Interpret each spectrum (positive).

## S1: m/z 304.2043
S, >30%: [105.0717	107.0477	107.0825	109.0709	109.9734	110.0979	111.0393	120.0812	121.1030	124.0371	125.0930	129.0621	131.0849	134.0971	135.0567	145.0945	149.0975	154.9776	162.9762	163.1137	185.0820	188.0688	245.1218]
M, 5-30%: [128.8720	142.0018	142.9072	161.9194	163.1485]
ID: Low-mass fragments fit 163.1485 C12H19+, 120.0812 C8H10N+. Often a marker: 120.0812 (phenylalanine immonium); isomers are possible. No confident formula. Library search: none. Observed at 5.9 min.

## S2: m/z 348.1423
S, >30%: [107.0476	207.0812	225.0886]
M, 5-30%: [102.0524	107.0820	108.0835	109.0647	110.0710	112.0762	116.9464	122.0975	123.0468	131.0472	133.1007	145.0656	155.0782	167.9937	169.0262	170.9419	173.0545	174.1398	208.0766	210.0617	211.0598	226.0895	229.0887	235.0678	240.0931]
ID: Low-mass fragments fit 112.0762 C6H10NO+, 110.0710 C5H8N3+, 109.0647 C7H9O+, 107.0820 C3H11N2O2+. Often a marker: 110.0710 (histidine immonium); isomers are possible. No confident formula. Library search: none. Observed at 5.9 min.

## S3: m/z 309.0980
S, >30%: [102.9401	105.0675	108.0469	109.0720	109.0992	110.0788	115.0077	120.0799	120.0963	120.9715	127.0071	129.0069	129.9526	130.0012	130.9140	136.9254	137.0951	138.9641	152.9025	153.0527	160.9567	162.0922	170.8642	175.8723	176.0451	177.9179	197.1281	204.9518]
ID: No confident formula. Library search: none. Observed at 5.9 min.

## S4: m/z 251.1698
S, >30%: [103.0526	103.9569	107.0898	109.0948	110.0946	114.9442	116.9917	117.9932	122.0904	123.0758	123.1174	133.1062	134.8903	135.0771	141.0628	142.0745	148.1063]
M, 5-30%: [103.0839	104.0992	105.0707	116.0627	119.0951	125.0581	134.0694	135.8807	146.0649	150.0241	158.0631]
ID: No confident formula. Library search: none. Observed at 5.9 min.

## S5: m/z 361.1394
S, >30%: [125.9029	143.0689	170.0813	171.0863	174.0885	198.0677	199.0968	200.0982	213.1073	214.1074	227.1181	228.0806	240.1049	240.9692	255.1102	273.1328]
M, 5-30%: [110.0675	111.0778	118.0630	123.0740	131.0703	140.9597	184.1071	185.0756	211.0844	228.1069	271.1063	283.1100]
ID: Low-mass fragments fit 170.0813 C8H12NO3+, 131.0703 C6H11O3+. No confident formula. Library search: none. Observed at 6.0 min.

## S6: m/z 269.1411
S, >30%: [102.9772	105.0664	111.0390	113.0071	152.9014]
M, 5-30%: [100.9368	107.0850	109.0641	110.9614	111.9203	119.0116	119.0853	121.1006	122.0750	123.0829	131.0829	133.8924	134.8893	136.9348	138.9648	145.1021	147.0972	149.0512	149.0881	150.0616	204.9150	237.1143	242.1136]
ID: Neutral losses: CH4O to 237.1143. Low-mass fragments fit 119.0853 C9H11+. No confident formula. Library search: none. Observed at 6.0 min.

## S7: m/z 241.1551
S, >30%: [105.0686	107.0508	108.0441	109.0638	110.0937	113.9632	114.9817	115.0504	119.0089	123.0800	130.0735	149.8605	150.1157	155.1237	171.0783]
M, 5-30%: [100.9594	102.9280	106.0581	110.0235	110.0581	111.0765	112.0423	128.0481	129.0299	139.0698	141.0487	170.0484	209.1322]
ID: Tentative composition C12H21N2O3+. A better scan would help confirm this. Some main peaks are unassigned, so the spectrum may be mixed. Observed at 6.1 min.

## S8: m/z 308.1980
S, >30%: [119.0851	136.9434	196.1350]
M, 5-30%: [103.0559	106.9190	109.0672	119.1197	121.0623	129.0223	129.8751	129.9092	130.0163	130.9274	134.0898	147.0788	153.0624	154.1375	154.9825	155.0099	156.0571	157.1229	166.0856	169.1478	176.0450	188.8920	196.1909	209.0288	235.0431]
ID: Low-mass fragments fit 157.1229 C9H17O2+. No confident formula. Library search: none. Observed at 6.1 min.

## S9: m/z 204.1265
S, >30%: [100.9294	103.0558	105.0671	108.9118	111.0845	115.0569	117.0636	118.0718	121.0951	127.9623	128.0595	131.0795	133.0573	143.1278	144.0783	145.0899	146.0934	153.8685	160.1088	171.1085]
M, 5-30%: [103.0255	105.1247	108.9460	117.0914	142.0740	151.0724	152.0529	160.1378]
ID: Neutral losses: CO2 to 160.1378. No confident formula. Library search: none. Observed at 6.1 min.

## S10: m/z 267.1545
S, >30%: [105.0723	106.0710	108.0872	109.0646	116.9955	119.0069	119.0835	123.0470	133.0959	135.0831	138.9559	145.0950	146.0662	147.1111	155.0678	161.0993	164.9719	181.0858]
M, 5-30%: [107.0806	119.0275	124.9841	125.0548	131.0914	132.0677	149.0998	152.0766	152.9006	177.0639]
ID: No confident formula. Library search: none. Observed at 6.1 min.

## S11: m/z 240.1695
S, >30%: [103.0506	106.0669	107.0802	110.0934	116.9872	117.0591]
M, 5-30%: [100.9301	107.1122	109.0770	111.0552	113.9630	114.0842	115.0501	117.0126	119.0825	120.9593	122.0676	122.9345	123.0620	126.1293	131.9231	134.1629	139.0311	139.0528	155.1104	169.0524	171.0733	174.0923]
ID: Low-mass fragments fit 115.0501 C4H7N2O2+, 111.0552 C5H7N2O+, 103.0506 C3H7N2O2+. No confident formula. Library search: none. Observed at 6.2 min.

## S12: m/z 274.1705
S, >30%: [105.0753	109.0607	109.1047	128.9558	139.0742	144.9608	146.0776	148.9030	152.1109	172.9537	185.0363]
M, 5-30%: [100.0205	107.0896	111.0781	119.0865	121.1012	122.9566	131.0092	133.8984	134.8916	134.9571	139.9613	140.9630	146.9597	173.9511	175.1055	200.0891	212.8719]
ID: No confident formula. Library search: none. Observed at 6.2 min.

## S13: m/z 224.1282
S, >30%: [103.0549 [C8H7+ (loss of C4H11NO3)]	119.0487 [C8H7O+ (loss of C4H11NO2)]]
M, 5-30%: [100.1038	100.9331	100.9632	101.9442	102.0465 [C8H6+•]	104.0539	105.0751	106.0733	107.0835	107.1050	108.9560	111.0466	120.0543	120.9703	121.0559	129.0694 [C10H9+ (loss of C2H9NO3)]	134.8858	136.9303	138.0633	147.0441 [C9H7O2+ (loss of C3H11NO)]	147.1112	151.0566	151.0994	154.0657 [C11H8N+ (loss of CH10O3)]	177.0606	198.0675]
ID: Tentative composition C12H18NO3+. Observed at 6.2 min.

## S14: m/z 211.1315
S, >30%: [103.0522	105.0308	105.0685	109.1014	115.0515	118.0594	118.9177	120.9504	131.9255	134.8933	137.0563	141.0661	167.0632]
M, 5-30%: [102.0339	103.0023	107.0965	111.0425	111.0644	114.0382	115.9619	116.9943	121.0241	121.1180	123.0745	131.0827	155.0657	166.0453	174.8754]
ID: Low-mass fragments fit 141.0661 C6H9N2O2+, 109.1014 C8H13+. No confident formula. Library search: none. Observed at 6.2 min.

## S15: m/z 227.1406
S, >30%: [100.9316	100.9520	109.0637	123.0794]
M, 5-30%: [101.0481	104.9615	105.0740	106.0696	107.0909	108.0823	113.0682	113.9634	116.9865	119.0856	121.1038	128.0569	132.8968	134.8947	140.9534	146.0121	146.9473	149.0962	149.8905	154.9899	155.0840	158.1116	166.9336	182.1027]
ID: Low-mass fragments fit 149.0962 C10H13O+, 119.0856 C9H11+. No confident formula. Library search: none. Observed at 6.2 min.

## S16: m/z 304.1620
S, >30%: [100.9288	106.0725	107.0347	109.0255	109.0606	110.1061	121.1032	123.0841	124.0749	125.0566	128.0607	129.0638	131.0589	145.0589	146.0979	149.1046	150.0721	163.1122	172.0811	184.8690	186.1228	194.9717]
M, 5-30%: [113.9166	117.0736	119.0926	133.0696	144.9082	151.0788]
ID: Low-mass fragments fit 163.1122 C11H15O+. No confident formula. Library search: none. Observed at 6.2 min.

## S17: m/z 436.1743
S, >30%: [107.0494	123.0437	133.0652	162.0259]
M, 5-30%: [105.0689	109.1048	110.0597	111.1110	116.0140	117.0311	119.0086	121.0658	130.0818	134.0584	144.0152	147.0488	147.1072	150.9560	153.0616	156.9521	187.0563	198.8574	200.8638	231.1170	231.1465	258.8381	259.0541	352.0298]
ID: Low-mass fragments fit 110.0597 C6H8NO+, 107.0494 C7H7O+. No confident formula. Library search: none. Observed at 6.3 min.

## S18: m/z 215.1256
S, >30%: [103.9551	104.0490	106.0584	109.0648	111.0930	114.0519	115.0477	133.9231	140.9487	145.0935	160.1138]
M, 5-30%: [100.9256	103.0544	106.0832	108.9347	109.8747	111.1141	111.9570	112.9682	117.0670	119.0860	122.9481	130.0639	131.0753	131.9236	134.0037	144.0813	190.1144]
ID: No confident formula. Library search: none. Observed at 6.3 min.

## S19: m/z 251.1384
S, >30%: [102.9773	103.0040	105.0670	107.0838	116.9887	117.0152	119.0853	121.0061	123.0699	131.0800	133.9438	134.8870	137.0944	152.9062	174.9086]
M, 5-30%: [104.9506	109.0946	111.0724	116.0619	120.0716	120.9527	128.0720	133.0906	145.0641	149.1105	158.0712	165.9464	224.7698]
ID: Tentative composition C13H19N2O3+. A better scan would help confirm this. Some main peaks are unassigned, so the spectrum may be mixed. Observed at 6.3 min.

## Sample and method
Listed for the study as a whole: rat, mouse
Instrument: 6530 QTOF/MS
Preparation in this study: Plasma samples from orally dosed animals analysed by LC-MS/MS on an Agilent 6530 QTOF.
Sample metadata: material: plasma; time: 2 h
Dataset: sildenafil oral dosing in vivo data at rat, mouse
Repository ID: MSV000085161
